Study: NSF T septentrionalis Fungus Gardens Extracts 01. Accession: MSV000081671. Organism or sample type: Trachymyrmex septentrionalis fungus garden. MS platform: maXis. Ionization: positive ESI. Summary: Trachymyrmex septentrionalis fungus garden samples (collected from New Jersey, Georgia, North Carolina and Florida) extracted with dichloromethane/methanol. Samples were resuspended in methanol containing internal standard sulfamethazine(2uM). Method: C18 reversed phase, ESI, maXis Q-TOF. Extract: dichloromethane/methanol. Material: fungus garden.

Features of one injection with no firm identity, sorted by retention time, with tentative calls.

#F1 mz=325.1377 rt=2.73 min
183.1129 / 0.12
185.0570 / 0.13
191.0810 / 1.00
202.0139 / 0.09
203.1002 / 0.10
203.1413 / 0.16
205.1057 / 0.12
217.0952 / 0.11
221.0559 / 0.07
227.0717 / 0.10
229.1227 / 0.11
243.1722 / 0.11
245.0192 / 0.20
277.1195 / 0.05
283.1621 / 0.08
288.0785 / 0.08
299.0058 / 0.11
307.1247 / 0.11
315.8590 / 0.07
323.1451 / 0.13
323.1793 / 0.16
Tentative formulas, best first: C15H21N2O6+ (26% of fragment height).

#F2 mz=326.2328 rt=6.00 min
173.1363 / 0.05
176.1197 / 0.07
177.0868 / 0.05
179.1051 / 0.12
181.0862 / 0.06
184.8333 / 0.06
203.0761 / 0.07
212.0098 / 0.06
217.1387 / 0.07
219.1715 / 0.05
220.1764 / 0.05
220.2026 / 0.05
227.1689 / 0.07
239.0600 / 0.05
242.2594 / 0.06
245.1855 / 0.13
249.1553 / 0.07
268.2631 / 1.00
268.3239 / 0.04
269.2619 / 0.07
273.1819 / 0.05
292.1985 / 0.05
Tentative composition C18H32NO4+. The call may need more than this one scan. Some main peaks are unassigned, so the spectrum may be mixed.

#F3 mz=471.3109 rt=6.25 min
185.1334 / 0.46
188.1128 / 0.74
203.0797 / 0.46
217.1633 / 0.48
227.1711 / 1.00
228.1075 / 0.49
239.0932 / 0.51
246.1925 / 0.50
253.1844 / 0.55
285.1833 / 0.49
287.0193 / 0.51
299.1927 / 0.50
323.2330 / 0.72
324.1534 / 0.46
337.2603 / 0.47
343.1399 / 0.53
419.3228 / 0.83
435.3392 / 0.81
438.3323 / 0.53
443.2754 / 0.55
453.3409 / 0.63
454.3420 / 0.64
Tentative composition C29H43O5+. This scan alone may not settle the call. Some main peaks are unassigned, so the spectrum may be mixed.

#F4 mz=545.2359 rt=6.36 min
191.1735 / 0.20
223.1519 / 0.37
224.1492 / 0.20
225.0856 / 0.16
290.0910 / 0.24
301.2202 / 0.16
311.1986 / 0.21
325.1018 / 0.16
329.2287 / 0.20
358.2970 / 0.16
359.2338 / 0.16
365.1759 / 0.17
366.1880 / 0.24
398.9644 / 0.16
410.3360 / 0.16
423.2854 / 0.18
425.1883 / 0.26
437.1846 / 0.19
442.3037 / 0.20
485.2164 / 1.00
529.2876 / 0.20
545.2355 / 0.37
Tentative composition C27H38NaO10+. This scan alone may not settle the call.

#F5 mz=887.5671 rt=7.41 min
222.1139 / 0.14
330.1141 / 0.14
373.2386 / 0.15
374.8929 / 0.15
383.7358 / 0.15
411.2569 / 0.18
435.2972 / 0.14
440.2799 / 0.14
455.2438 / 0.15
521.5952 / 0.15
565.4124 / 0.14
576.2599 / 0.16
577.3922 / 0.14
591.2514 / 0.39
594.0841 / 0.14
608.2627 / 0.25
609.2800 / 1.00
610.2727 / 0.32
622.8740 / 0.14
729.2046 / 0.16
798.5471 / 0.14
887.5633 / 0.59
Ion C55H75N4O6+, likely [M+H]+ of C55H74N4O6; structure open. Likely class: Tetrapyrroles and derivatives. Estimated probability 0.74.
Assigned peaks: 887.5633 C55H75N4O6+ precursor | 798.5471 C54H72NO4+ (loss of CH3N3O2) | 609.2800 C36H39N3O6+• | 608.2627 C35H36N4O6+• | 577.3922 C38H49N4O+ | 576.2599 C36H36N2O5+• | 440.2799 C27H38NO4+ | 435.2972 C23H39N4O4+ | 411.2569 C29H33NO+• | 330.1141 C24H14N2+• | 222.1139 C15H14N2+•
Possible structures for C55H74N4O6 [M+H]+ (probability): Bacteriochlorophyll B, CC=C1c2cc3[nH]c4c(c3C)C(=O)C(C(=O)OC)c4c3nc(cc4[nH]c(cc(n2)C1C)c(C(C)=O)c4C)C(C)C3CCC(=O)OCC=C(C)CCCC(C)CCCC(C)CCCC(C)C, p=0.20 | C=Cc1c2[nH]c(c1C)C=C1NC(=C3c4[nH]c(c(C)c4C(=O)C3C(=O)OC)C=c3[nH]c(c(C=O)c3CC)=C2)C(CCC(=O)OCC=C(C)CCCC(C)CCCC(C)CCCC(C)C)C1C, p=0.04 | none of these, p=0.76

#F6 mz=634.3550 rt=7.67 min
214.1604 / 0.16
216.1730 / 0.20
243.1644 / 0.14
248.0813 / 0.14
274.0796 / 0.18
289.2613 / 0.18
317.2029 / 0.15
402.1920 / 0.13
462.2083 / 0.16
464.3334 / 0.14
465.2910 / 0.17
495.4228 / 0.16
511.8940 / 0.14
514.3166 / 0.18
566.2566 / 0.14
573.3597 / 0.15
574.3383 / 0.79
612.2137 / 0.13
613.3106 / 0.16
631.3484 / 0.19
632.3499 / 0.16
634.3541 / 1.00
Tentative composition C30H48N7O8+. The call may need more than this one scan.

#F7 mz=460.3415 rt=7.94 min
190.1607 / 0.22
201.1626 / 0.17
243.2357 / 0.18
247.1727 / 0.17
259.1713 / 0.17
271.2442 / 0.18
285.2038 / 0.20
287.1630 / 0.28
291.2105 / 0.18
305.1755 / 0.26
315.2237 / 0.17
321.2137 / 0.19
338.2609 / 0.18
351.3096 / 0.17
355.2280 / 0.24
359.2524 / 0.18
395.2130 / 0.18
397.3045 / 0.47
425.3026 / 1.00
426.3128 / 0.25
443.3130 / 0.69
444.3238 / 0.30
Ion formula C28H46NO4+; adduct and structure open.

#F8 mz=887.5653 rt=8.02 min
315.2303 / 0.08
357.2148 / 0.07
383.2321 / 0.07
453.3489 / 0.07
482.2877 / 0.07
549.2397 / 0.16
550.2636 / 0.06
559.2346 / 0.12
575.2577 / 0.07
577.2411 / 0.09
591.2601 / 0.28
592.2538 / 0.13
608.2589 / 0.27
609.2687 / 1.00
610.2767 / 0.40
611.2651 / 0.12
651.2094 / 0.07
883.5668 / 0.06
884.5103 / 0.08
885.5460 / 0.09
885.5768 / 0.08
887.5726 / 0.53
Ion C55H75N4O6+, likely [M+H]+ of C55H74N4O6; structure open. Likely class: Tetrapyrroles and derivatives. Estimated probability 0.74.
Assigned peaks: 887.5726 C55H75N4O6+ precursor | 610.2767 C35H38N4O6+• | 609.2687 C35H37N4O6+ | 592.2538 C36H36N2O6+• | 591.2601 C35H35N4O5+ | 559.2346 C34H31N4O4+ | 549.2397 C34H33N2O5+ | 453.3489 C29H45N2O2+ | 383.2321 C23H31N2O3+
Possible structures for C55H74N4O6 [M+H]+ (probability): Bacteriochlorophyll B, CC=C1c2cc3[nH]c4c(c3C)C(=O)C(C(=O)OC)c4c3nc(cc4[nH]c(cc(n2)C1C)c(C(C)=O)c4C)C(C)C3CCC(=O)OCC=C(C)CCCC(C)CCCC(C)CCCC(C)C, p=0.19 | C=Cc1c2[nH]c(c1C)C=C1NC(=C3c4[nH]c(c(C)c4C(=O)C3C(=O)OC)C=c3[nH]c(c(C=O)c3CC)=C2)C(CCC(=O)OCC=C(C)CCCC(C)CCCC(C)CCCC(C)C)C1C, p=0.05 | C=Cc1c(=CO)c2cc3nc(c4c5nc(cc6[nH]c(cc1[nH]2)c(C)c6CC)=C(C)C5=C(O)C4C(=O)OC)C(CCC(=O)OCC=C(C)CCCC(C)CCCC(C)CCCC(C)C)C3C, p=0.04 | none of these, p=0.72

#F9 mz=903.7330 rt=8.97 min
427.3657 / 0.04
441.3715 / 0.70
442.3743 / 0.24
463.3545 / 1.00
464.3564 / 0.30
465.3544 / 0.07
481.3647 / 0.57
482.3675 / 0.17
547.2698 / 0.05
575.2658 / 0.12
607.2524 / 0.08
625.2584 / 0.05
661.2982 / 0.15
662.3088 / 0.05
Tentative composition C59H97O6+.

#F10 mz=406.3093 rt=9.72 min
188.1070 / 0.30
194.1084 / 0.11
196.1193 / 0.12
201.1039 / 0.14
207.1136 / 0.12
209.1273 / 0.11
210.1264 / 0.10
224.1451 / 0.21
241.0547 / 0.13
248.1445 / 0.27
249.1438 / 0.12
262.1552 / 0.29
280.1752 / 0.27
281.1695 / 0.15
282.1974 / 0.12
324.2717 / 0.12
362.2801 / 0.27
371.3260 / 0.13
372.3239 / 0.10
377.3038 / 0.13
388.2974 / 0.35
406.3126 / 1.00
Tentative formulas, best first: C21H45NO4P+ (44% of fragment height). Precursor loses H2O to 388.2974.

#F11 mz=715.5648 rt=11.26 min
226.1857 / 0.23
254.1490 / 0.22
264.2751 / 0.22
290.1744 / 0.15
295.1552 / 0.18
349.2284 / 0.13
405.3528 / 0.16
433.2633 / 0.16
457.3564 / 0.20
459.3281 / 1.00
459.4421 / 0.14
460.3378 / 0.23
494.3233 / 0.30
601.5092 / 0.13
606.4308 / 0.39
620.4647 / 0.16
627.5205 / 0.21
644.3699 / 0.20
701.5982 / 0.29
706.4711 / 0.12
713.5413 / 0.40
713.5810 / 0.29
Tentative composition C46H76NaO4+. This scan alone may not settle the call. Some main peaks are unassigned, so the spectrum may be mixed.

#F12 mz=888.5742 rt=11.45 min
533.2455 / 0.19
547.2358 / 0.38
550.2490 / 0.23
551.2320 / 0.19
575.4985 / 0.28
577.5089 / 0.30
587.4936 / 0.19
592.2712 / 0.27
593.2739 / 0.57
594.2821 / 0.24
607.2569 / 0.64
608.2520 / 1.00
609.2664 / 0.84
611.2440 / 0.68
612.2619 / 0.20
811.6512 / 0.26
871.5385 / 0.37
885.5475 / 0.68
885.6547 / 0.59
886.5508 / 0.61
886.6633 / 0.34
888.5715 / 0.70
Tentative composition C55H75N4O6+. The selected precursor is its M+1 isotope peak.

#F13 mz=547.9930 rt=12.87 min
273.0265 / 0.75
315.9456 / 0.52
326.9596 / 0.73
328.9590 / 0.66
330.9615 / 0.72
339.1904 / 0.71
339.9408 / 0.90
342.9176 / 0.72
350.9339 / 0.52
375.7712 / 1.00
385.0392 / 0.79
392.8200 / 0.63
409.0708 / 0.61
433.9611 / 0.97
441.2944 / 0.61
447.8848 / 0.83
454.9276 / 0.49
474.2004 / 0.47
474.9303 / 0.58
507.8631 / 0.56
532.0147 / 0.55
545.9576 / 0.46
Reads as inorganic or metal-containing ion. Estimated probability 0.65.
